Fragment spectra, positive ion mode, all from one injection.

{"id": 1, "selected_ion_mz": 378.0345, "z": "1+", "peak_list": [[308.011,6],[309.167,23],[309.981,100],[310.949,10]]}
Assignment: Likely inorganic or metal-containing ion. tR 43.2 min. Collision energy 35.

{"id": 2, "selected_ion_mz": 609.2802, "z": "1+", "peak_list": [[195.089,17],[366.176,12,"C15H28NO9+"],[369.170,11,"C22H25O5+"],[397.284,65,"C25H37N2O2+"],[398.214,100],[436.131,9],[437.199,11,"C26H29O6+"],[448.273,69],[449.218,95],[578.266,37]]}
Assignment: Tentatively Reserpine, COC(=O)C1C2CC3c4[nH]c5cc(OC)ccc5c4CCN3CC2CC(OC(=O)c2cc(OC)c(OC)c(OC)c2)C1OC (C33H40N2O9, [M+H]+). A better scan would help confirm this. tR 43.0 min. Collision energy 35.
Chance of each structure for C33H40N2O9 [M+H]+: Reserpine, COC(=O)C1C2CC3c4[nH]c5cc(OC)ccc5c4CCN3CC2CC(OC(=O)c2cc(OC)c(OC)c(OC)c2)C1OC: 0.58; Methoserpidine, COC(=O)C1C2CC3c4[nH]c5ccc(OC)cc5c4CCN3CC2CC(OC(=O)c2cc(OC)c(OC)c(OC)c2)C1OC: 0.06; other: 0.36

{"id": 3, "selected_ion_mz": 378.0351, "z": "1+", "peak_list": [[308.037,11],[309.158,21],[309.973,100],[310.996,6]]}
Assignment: Likely inorganic or metal-containing ion. A better scan would help confirm this. tR 43.4 min. Collision energy 35.

{"id": 4, "selected_ion_mz": 609.2805, "z": "1+", "peak_list": [[195.129,17],[236.122,10],[366.244,14,"C24H32NO2+"],[397.213,62],[398.226,100],[436.219,10],[437.180,14,"C22H29O9+"],[448.232,71,"C24H34NO7+"],[449.223,96,"C30H29N2O2+"],[578.301,33]]}
Assignment: Best ion formula, uncertain: C33H41N2O9+. A better scan would help confirm this. tR 43.2 min. Collision energy 35.

{"id": 5, "selected_ion_mz": 609.2805, "z": "1+", "peak_list": [[195.097,17,"C6H15N2O5+"],[366.235,13],[369.289,10],[397.230,64],[398.252,95],[436.211,11,"C26H30NO5+"],[437.219,12,"C23H33O8+"],[448.214,70,"C27H30NO5+"],[449.237,100],[578.231,36]]}
Assignment: Tentatively Reserpine, COC(=O)C1C2CC3c4[nH]c5cc(OC)ccc5c4CCN3CC2CC(OC(=O)c2cc(OC)c(OC)c(OC)c2)C1OC (C33H40N2O9, [M+H]+). A better scan would help confirm this. tR 42.9 min. Collision energy 35.
Chance of each structure for C33H40N2O9 [M+H]+: Reserpine, COC(=O)C1C2CC3c4[nH]c5cc(OC)ccc5c4CCN3CC2CC(OC(=O)c2cc(OC)c(OC)c(OC)c2)C1OC: 0.58; Methoserpidine, COC(=O)C1C2CC3c4[nH]c5ccc(OC)cc5c4CCN3CC2CC(OC(=O)c2cc(OC)c(OC)c(OC)c2)C1OC: 0.06; other: 0.36

{"id": 6, "selected_ion_mz": 609.2803, "z": "1+", "peak_list": [[195.097,17,"C6H15N2O5+"],[236.185,8,"C11H26NO4+"],[366.220,12,"C27H28N+"],[369.257,10],[397.246,61],[398.240,97],[437.168,11],[448.218,71],[449.232,100],[578.247,34]]}
Assignment: Tentatively Reserpine, COC(=O)C1C2CC3c4[nH]c5cc(OC)ccc5c4CCN3CC2CC(OC(=O)c2cc(OC)c(OC)c(OC)c2)C1OC (C33H40N2O9, [M+H]+). A better scan would help confirm this. tR 43.1 min. Collision energy 35.
Chance of each structure for C33H40N2O9 [M+H]+: Reserpine, COC(=O)C1C2CC3c4[nH]c5cc(OC)ccc5c4CCN3CC2CC(OC(=O)c2cc(OC)c(OC)c(OC)c2)C1OC: 0.52; Methoserpidine, COC(=O)C1C2CC3c4[nH]c5ccc(OC)cc5c4CCN3CC2CC(OC(=O)c2cc(OC)c(OC)c(OC)c2)C1OC: 0.20; other: 0.28

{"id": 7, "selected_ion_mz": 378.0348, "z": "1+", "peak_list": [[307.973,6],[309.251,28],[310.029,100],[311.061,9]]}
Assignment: Likely inorganic or metal-containing ion. A better scan would help confirm this. tR 43.3 min. Collision energy 35.

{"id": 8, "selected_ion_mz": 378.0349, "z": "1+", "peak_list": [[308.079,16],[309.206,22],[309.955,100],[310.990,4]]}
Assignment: Likely inorganic or metal-containing ion. A better scan would help confirm this. tR 43.0 min. Collision energy 35.

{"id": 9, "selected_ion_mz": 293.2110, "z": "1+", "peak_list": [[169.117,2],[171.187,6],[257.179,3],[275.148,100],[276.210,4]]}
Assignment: Best ion formula, uncertain: C18H29O3+. A better scan would help confirm this. Some main peaks are unassigned, so the spectrum may be mixed. tR 43.4 min. Collision energy 35.

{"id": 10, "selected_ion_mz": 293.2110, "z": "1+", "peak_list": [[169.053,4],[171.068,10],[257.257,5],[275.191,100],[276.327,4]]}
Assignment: Best ion formula, uncertain: C18H29O3+. A better scan would help confirm this. Some main peaks are unassigned, so the spectrum may be mixed. tR 43.4 min. Collision energy 35.

{"id": 11, "selected_ion_mz": 609.2806, "z": "1+", "peak_list": [[195.151,17,"C11H19N2O+"],[366.242,12,"C24H32NO2+"],[368.255,9],[369.177,9],[397.247,65],[398.297,100],[437.250,10],[448.224,69],[449.224,98],[578.256,33]]}
Assignment: Tentatively Reserpine, COC(=O)C1C2CC3c4[nH]c5cc(OC)ccc5c4CCN3CC2CC(OC(=O)c2cc(OC)c(OC)c(OC)c2)C1OC (C33H40N2O9, [M+H]+). A better scan would help confirm this. tR 43.0 min. Collision energy 35.
Chance of each structure for C33H40N2O9 [M+H]+: Reserpine, COC(=O)C1C2CC3c4[nH]c5cc(OC)ccc5c4CCN3CC2CC(OC(=O)c2cc(OC)c(OC)c(OC)c2)C1OC: 0.52; Methoserpidine, COC(=O)C1C2CC3c4[nH]c5ccc(OC)cc5c4CCN3CC2CC(OC(=O)c2cc(OC)c(OC)c(OC)c2)C1OC: 0.20; other: 0.28

{"id": 12, "selected_ion_mz": 609.2804, "z": "1+", "peak_list": [[195.065,18,"C10H11O4+"],[366.203,12],[369.261,10],[397.230,64],[398.270,100,"C25H36NO3+"],[436.284,11,"C28H38NO3+"],[437.199,13,"C26H29O6+"],[448.252,75],[449.243,97],[578.266,36]]}
Assignment: Tentatively Reserpine, COC(=O)C1C2CC3c4[nH]c5cc(OC)ccc5c4CCN3CC2CC(OC(=O)c2cc(OC)c(OC)c(OC)c2)C1OC (C33H40N2O9, [M+H]+). A better scan would help confirm this. tR 43.1 min. Collision energy 35.
Chance of each structure for C33H40N2O9 [M+H]+: Reserpine, COC(=O)C1C2CC3c4[nH]c5cc(OC)ccc5c4CCN3CC2CC(OC(=O)c2cc(OC)c(OC)c(OC)c2)C1OC: 0.58; Methoserpidine, COC(=O)C1C2CC3c4[nH]c5ccc(OC)cc5c4CCN3CC2CC(OC(=O)c2cc(OC)c(OC)c(OC)c2)C1OC: 0.06; other: 0.36

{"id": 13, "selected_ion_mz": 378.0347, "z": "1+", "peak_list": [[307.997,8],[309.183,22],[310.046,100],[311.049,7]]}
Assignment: Likely inorganic or metal-containing ion. A better scan would help confirm this. tR 42.8 min. Collision energy 35.

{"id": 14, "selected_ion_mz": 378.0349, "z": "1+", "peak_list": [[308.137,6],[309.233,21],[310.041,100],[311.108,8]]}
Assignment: Likely inorganic or metal-containing ion. A better scan would help confirm this. tR 43.0 min. Collision energy 35.

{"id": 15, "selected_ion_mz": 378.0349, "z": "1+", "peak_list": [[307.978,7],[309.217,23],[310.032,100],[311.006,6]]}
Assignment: Likely inorganic or metal-containing ion. A better scan would help confirm this. tR 43.0 min. Collision energy 35.

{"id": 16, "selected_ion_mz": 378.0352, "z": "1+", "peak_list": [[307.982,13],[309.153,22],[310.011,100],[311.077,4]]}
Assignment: Likely inorganic or metal-containing ion. A better scan would help confirm this. tR 43.0 min. Collision energy 35.

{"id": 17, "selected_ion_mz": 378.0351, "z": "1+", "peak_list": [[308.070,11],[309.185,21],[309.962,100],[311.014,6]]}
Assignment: Likely inorganic or metal-containing ion. A better scan would help confirm this. tR 43.1 min. Collision energy 35.

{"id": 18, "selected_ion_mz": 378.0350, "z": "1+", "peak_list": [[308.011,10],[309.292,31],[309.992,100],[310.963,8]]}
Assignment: Likely inorganic or metal-containing ion. A better scan would help confirm this. tR 42.9 min. Collision energy 35.

{"id": 19, "selected_ion_mz": 609.2802, "z": "1+", "peak_list": [[195.132,18,"C7H19N2O4+"],[366.216,13],[369.170,11,"C22H25O5+"],[397.232,63,"C20H33N2O6+"],[398.265,100],[436.257,9],[437.275,12],[448.182,71],[449.270,94,"C29H37O4+"],[578.270,36]]}
Assignment: Best ion formula, uncertain: C33H41N2O9+. A better scan would help confirm this. tR 43.0 min. Collision energy 35.

{"id": 20, "selected_ion_mz": 609.2806, "z": "1+", "peak_list": [[195.046,18,"C13H7O2+"],[365.205,12,"C19H29N2O5+"],[366.272,14],[397.222,78,"C21H33O7+"],[398.203,100],[436.191,10],[437.132,14,"C23H21N2O7+"],[448.341,93],[449.252,88],[578.241,37,"C32H36NO9+"]]}
Assignment: Tentatively Reserpine, COC(=O)C1C2CC3c4[nH]c5cc(OC)ccc5c4CCN3CC2CC(OC(=O)c2cc(OC)c(OC)c(OC)c2)C1OC (C33H40N2O9, [M+H]+). A better scan would help confirm this. tR 43.2 min. Collision energy 35.
Chance of each structure for C33H40N2O9 [M+H]+: Reserpine, COC(=O)C1C2CC3c4[nH]c5cc(OC)ccc5c4CCN3CC2CC(OC(=O)c2cc(OC)c(OC)c(OC)c2)C1OC: 0.58; Methoserpidine, COC(=O)C1C2CC3c4[nH]c5ccc(OC)cc5c4CCN3CC2CC(OC(=O)c2cc(OC)c(OC)c(OC)c2)C1OC: 0.18; other: 0.24

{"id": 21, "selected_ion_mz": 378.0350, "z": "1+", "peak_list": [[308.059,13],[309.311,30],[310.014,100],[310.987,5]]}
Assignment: Likely inorganic or metal-containing ion. A better scan would help confirm this. tR 43.4 min. Collision energy 35.

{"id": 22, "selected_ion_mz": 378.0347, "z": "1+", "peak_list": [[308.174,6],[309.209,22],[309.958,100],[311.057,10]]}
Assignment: Likely inorganic or metal-containing ion. A better scan would help confirm this. tR 43.3 min. Collision energy 35.

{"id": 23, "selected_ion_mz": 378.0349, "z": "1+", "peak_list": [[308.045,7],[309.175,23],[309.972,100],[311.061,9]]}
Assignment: Likely inorganic or metal-containing ion. A better scan would help confirm this. tR 43.5 min. Collision energy 35.

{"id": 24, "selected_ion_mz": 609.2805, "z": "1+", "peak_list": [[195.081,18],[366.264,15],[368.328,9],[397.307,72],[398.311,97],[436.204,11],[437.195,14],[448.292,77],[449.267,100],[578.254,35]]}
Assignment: Best ion formula, uncertain: C33H41N2O9+. A better scan would help confirm this. tR 43.2 min. Collision energy 35.

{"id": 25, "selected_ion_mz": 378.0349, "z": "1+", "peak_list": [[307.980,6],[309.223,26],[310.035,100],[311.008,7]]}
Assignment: Likely inorganic or metal-containing ion. A better scan would help confirm this. tR 42.9 min. Collision energy 35.

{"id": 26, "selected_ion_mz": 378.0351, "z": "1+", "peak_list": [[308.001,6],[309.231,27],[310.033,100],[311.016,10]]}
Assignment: Likely inorganic or metal-containing ion. A better scan would help confirm this. tR 43.2 min. Collision energy 35.

{"id": 27, "selected_ion_mz": 609.2803, "z": "1+", "peak_list": [[195.048,17],[366.242,15,"C24H32NO2+"],[369.227,9,"C20H33O6+"],[397.232,49,"C20H33N2O6+"],[398.246,100,"C28H32NO+"],[437.304,12],[448.294,60],[449.242,90,"C27H33N2O4+"],[577.710,13],[578.455,26]]}
Assignment: Tentatively Reserpine, COC(=O)C1C2CC3c4[nH]c5cc(OC)ccc5c4CCN3CC2CC(OC(=O)c2cc(OC)c(OC)c(OC)c2)C1OC (C33H40N2O9, [M+H]+). A better scan would help confirm this. tR 42.9 min. Collision energy 35.
Chance of each structure for C33H40N2O9 [M+H]+: Reserpine, COC(=O)C1C2CC3c4[nH]c5cc(OC)ccc5c4CCN3CC2CC(OC(=O)c2cc(OC)c(OC)c(OC)c2)C1OC: 0.58; Methoserpidine, COC(=O)C1C2CC3c4[nH]c5ccc(OC)cc5c4CCN3CC2CC(OC(=O)c2cc(OC)c(OC)c(OC)c2)C1OC: 0.06; other: 0.36

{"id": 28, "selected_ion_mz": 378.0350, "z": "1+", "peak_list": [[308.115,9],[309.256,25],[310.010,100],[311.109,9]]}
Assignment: Likely inorganic or metal-containing ion. A better scan would help confirm this. tR 43.1 min. Collision energy 35.

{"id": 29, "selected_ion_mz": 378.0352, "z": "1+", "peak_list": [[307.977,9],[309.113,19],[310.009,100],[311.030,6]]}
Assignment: Likely inorganic or metal-containing ion. A better scan would help confirm this. tR 42.9 min. Collision energy 35.

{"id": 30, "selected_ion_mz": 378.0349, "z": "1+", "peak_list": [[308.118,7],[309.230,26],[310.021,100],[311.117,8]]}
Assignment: Likely inorganic or metal-containing ion. A better scan would help confirm this. tR 42.8 min. Collision energy 35.

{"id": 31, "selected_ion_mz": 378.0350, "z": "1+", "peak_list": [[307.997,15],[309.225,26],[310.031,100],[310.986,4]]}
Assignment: Likely inorganic or metal-containing ion. A better scan would help confirm this. tR 43.2 min. Collision energy 35.

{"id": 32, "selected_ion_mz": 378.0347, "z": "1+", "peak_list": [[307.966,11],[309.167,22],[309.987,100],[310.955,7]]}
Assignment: Likely inorganic or metal-containing ion. A better scan would help confirm this. tR 43.3 min. Collision energy 35.

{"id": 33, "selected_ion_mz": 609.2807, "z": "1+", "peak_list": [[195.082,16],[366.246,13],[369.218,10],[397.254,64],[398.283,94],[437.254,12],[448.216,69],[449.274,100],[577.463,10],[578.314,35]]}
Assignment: Best ion formula, uncertain: C33H41N2O9+. A better scan would help confirm this. tR 42.9 min. Collision energy 35.

{"id": 34, "selected_ion_mz": 609.2803, "z": "1+", "peak_list": [[195.090,14,"C13H11N2+"],[365.244,9],[366.246,13],[369.178,9],[397.288,51],[398.227,96],[437.254,11],[448.227,54,"C31H30NO2+"],[449.215,100],[578.295,32]]}
Assignment: Tentatively Reserpine, COC(=O)C1C2CC3c4[nH]c5cc(OC)ccc5c4CCN3CC2CC(OC(=O)c2cc(OC)c(OC)c(OC)c2)C1OC (C33H40N2O9, [M+H]+). A better scan would help confirm this. tR 43.1 min. Collision energy 35.
Chance of each structure for C33H40N2O9 [M+H]+: Reserpine, COC(=O)C1C2CC3c4[nH]c5cc(OC)ccc5c4CCN3CC2CC(OC(=O)c2cc(OC)c(OC)c(OC)c2)C1OC: 0.58; Methoserpidine, COC(=O)C1C2CC3c4[nH]c5ccc(OC)cc5c4CCN3CC2CC(OC(=O)c2cc(OC)c(OC)c(OC)c2)C1OC: 0.06; other: 0.36

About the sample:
Listed for the study as a whole: Jatropha curcas, blank sample
MS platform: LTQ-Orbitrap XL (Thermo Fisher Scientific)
This injection: dev stage: stage 2; organism: Jatropha curcas; tissue: fruit; isolate: KDRI2022_SE15_JC0002
Study: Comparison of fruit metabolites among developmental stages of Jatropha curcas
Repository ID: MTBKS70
